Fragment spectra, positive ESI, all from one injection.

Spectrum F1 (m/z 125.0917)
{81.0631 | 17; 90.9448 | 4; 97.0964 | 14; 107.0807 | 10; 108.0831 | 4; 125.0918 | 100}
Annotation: Mass differences fit H2O to 107.0807, CO to 97.0964. No confident formula. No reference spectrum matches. tR 2.6 min.

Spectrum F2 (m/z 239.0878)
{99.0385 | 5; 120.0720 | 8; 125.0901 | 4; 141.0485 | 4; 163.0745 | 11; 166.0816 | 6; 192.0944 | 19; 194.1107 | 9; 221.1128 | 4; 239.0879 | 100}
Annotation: No confident formula. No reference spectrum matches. tR 2.6 min.

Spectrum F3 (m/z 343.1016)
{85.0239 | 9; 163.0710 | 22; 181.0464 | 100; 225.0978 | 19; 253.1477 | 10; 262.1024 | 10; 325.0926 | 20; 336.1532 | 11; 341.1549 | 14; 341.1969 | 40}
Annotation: Ion formula C15H19O9+; adduct and structure open. This scan alone may not settle the call. Some main peaks are unassigned, so the spectrum may be mixed. tR 2.7 min.

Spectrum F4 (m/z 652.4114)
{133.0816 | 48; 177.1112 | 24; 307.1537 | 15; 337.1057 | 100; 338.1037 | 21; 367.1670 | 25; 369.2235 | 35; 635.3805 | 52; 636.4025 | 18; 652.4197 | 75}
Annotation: Mass differences fit NH3 to 635.3805. No confident formula. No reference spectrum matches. tR 2.7 min.

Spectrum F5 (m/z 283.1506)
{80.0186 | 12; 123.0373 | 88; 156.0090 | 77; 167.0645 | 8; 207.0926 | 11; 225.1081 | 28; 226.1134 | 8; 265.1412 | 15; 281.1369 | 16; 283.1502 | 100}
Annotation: Tentative composition C15H23O5+. This scan alone may not settle the call. Some main peaks are unassigned, so the spectrum may be mixed. tR 2.7 min.

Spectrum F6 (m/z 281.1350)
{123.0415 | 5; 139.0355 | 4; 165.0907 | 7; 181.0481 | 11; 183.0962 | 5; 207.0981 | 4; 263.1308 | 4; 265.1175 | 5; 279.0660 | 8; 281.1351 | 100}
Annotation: Tentative composition C15H21O5+. This scan alone may not settle the call. tR 2.6 min.

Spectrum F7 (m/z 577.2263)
{267.1569 | 23; 268.1609 | 2; 294.1358 | 2; 307.1487 | 2; 330.1304 | 2; 335.1385 | 3; 337.1040 | 7 = C18H18NaO5+; 368.1573 | 2; 575.2115 | 2; 577.2264 | 100 = C27H38NaO12+ (precursor)}
Annotation: Likely formula C27H38O12 ([M+Na]+, ion C27H38NaO12+). This ion alone may not settle the call. Estimated probability 0.82. tR 2.7 min.

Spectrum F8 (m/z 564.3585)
{89.0527 | 16; 133.0811 | 31; 177.1077 | 41; 221.1352 | 16 = C10H21O5+; 281.1341 | 17; 323.1418 | 12; 337.1068 | 22; 547.3350 | 94 = C24H51O13+ (NH3 lost); 548.3304 | 22 = C23H50NO13+ (CH4 lost); 564.3597 | 100 = C24H54NO13+ (precursor)}
Annotation: Ion formula C24H54NO13+; adduct and structure open. Likely class: Organooxygen compounds. This scan alone may not settle the call. Estimated probability 0.98. tR 2.6 min.

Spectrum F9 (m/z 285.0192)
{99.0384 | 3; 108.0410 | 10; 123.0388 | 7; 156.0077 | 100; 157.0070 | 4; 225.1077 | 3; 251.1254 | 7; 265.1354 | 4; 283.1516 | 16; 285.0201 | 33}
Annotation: [M+H]+ of C10H9ClN4O2S, probably Sulfachloropyridazine, Nc1ccc(S(=O)(=O)Nc2ccc(Cl)nn2)cc1. Likely class: Benzene and substituted derivatives. Estimated probability 0.75. tR 2.6 min.
Candidates for C10H9ClN4O2S [M+H]+, with the chance of each: Sulfachloropyridazine, Nc1ccc(S(=O)(=O)Nc2ccc(Cl)nn2)cc1: 0.75 | Sulfaclozine, Nc1ccc(S(=O)(=O)Nc2cncc(Cl)n2)cc1: 0.15 | none of these: 0.10

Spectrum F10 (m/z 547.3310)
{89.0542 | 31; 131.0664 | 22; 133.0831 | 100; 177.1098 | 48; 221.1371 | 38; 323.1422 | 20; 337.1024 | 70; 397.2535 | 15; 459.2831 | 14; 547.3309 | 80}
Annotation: Tentative composition C24H51O13+. This scan alone may not settle the call. Some main peaks are unassigned, so the spectrum may be mixed. tR 2.6 min.

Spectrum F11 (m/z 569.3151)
{156.0070 | 4; 249.1132 | 3 = C14H17O4+; 267.1574 | 1; 283.1523 | 3; 285.0193 | 13; 286.0246 | 2; 287.0171 | 5; 323.1419 | 4; 337.1044 | 1; 569.3145 | 100 = C24H50NaO13+ (precursor)}
Annotation: [M+Na]+ of C24H50O13, probably dodecaethylene glycol, OCCOCCOCCOCCOCCOCCOCCOCCOCCOCCOCCOCCO. This ion alone may not settle the call. Estimated probability 0.77. tR 2.6 min.

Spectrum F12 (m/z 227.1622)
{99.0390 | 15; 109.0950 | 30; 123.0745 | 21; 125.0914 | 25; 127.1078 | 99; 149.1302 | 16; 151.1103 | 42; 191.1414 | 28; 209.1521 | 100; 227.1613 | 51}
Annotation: Ion formula C13H23O3+; adduct and structure open. This scan alone may not settle the call. tR 2.7 min.

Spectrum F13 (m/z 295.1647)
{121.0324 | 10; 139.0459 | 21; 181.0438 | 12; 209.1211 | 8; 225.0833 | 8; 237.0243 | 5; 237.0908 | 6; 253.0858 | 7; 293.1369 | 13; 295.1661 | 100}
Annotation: Tentative composition C15H23N2O4+. This scan alone may not settle the call. tR 2.7 min.

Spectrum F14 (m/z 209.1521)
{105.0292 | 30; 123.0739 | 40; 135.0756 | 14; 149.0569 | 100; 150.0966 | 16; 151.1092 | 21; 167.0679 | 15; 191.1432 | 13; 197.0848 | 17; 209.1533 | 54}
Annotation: Tentative composition C13H21O2+. This scan alone may not settle the call. Some main peaks are unassigned, so the spectrum may be mixed. tR 2.6 min.

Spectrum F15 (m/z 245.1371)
{107.0814 | 8; 125.0921 | 22; 153.0858 | 5; 171.1023 | 15 = C9H15O3+ (C3H6O2 lost); 189.1096 | 50 = C9H17O4+ (C3H4O lost); 196.0578 | 3; 207.1389 | 5; 211.1346 | 5; 227.1264 | 18 = C12H19O4+ (H2O lost); 245.1376 | 100 = C12H21O5+ (precursor)}
Annotation: Tentative composition C12H21O5+. This scan alone may not settle the call. Estimated probability 0.81. tR 2.7 min.

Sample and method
Source: Homo sapiens
Instrument: maXis
Clinical group: healthy
Material: skin
Project: DrugMetabolism
Tags: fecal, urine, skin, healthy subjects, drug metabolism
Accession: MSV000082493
